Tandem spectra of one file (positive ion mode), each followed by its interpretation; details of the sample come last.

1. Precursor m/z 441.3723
69.070 [16] (C5H9+), 81.070 [21] (C6H9+), 95.085 [27] (C7H11+), 109.101 [20] (C8H13+), 119.086 [14] (C9H11+), 123.117 [17] (C9H15+), 159.092 [26], 160.076 [18], 165.091 [20] (C10H13O2+), 441.372 [100] (C30H49O2+ (precursor))
-> Ion C30H49O2+, likely [M+H]+ of C30H48O2; structure open. Retention time: 7.4 min.
Structure candidates for C30H48O2 [M+H]+, most likely first: friedelane-3,7-dione, CC1C(=O)CCC2C1(C)CC(=O)C1C2(C)CCC2(C)C3CC(C)(C)CCC3(C)CCC12C 5%; CC1CCC(=O)C2C3(C)CCC4(C)C5CC(C)(C)CCC5(C)CCC4(C)C3CCC12C=O 5%; 11-oxo-beta-amyrin, CC1(C)CCC2(C)CCC3(C)C(=CC(=O)C4C5(C)CCC(O)C(C)(C)C5CCC43C)C2C1 4%; Friedelane-1,3-Dione, CC1C(=O)CC(=O)C2C1(C)CCC1C2(C)CCC2(C)C3CC(C)(C)CCC3(C)CCC12C 4%; CC1C(=O)CCC2C3(C)CCC4(C)C5CC(C)(C)CCC5(C)CCC4(C)C3CCC12C=O 4%; other 78%

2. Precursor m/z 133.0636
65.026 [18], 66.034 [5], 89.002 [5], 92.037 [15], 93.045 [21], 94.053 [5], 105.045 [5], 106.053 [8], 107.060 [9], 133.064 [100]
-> Mass differences fit HCN to 106.053. By mass alone: 105.045 C6H5N2+, 93.045 C5H5N2+, 66.034 C4H4N+. Retention time: 7.4 min.

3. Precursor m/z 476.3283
57.070 [9] (C4H9+), 235.052 [26] (C12H12O3P+), 236.055 [7], 291.114 [61] (C16H20O3P+), 292.118 [9], 347.177 [100] (C20H28O3P+), 348.181 [25], 403.240 [31] (C24H36O3P+), 404.243 [7], 459.302 [8] (C28H44O3P+)
-> Tentatively bis(2,4-ditert-butylphenyl) hydrogen phosphite, CC(C)(C)c1ccc(OP(O)Oc2ccc(C(C)(C)C)cc2C(C)(C)C)c(C(C)(C)C)c1 (C28H43O3P, [M+NH4]+). Class: Benzene and substituted derivatives. Retention time: 7.5 min.
Structure candidates for C28H43O3P [M+NH4]+, most likely first: bis(2,4-ditert-butylphenyl) hydrogen phosphite, CC(C)(C)c1ccc(OP(O)Oc2ccc(C(C)(C)C)cc2C(C)(C)C)c(C(C)(C)C)c1 59%; other 41%

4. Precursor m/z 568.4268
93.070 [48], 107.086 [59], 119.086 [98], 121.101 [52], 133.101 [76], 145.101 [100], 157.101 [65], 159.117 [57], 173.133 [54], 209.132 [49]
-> By mass alone: 173.133 C13H17+, 159.117 C12H15+, 157.101 C12H13+, 145.101 C11H13+, 133.101 C10H13+, 121.101 C9H13+, 119.086 C9H11+, 107.086 C8H11+, 93.070 C7H9+. Formula candidates: C38H54N3O+ (score 0.09, explains 100%). Retention time: 7.4 min.

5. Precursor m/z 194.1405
89.060 [34], 111.092 [38] (C6H11N2+), 112.087 [26] (C5H10N3+), 135.044 [23], 135.117 [100], 136.087 [27] (C7H10N3+), 151.098 [19] (C7H11N4+), 153.113 [20] (C7H13N4+), 177.114 [18], 194.141 [35] (C9H16N5+ (precursor))
-> The ion is C9H16N5+. This scan alone may not settle the call. Retention time: 7.3 min.

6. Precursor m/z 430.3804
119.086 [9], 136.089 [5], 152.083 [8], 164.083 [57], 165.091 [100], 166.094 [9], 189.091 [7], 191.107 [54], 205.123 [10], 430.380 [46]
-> By mass alone: 165.091 C10H13O2+, 119.086 C9H11+. Retention time: 7.6 min.

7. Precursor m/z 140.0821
58.029 [9] (C2H4NO+), 74.097 [9], 95.060 [17] (C5H7N2+), 97.076 [9] (C5H9N2+), 98.071 [100] (C4H8N3+), 99.055 [15] (C4H7N2O+), 100.050 [9] (C3H6N3O+), 116.972 [9], 122.071 [45] (C6H8N3+), 140.082 [38] (C6H10N3O+ (precursor))
-> Ion C6H10N3O+, likely [M+H]+ of C6H9N3O; structure open. Retention time: 7.4 min.

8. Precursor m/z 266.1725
57.070 [29] (C4H9+), 67.055 [13] (C5H7+), 71.086 [18] (C5H11+), 81.070 [17] (C6H9+), 83.086 [14] (C6H11+), 90.977 [22], 95.086 [23] (C7H11+), 109.101 [14] (C8H13+), 135.117 [12] (C10H15+), 266.173 [100] (C13H25NNaO3+ (precursor))
-> Ion C13H25NNaO3+, likely [M+Na]+ of C13H25NO3; structure open. This ion alone may not settle the call. Retention time: 7.5 min.

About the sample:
Organism or sample type: Homo sapiens
Acquired on: Q Exactive
Clinical group: schizophrenia
Material: stool
Method: positive mode, Q Exactive
Study: Schizophrenia and aging study
